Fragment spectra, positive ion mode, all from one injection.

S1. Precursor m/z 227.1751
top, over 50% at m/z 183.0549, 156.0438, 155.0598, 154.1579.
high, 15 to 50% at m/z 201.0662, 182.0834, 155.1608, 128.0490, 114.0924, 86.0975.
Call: Ion formula probably C12H23N2O2+. Some main peaks are unassigned, so the spectrum may be mixed. Retention time: 3.8 min.

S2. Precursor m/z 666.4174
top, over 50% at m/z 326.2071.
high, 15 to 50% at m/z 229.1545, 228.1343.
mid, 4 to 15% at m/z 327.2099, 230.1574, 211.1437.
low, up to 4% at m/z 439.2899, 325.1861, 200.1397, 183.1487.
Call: Ion C32H56N7O8+, likely [M+H]+ of C32H55N7O8; structure open. Confidence 0.72. Retention time: 3.9 min.
Peaks:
229.1545 C11H21N2O3+
228.1343 C10H18N3O3+
211.1437 C11H19N2O2+

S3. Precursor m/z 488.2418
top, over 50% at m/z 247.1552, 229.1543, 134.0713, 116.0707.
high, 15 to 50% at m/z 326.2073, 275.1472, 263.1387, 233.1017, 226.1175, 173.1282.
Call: Low-mass fragments fit 116.0707 C5H10NO2+. Retention time: 3.8 min.

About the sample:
Source given for the study: environmental samples
Instrument: maXis
Preparation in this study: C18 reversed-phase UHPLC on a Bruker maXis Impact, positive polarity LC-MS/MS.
Setting: cave
Material: bacterial isolate
Title: Cave Bacteria Metabolic Profiling
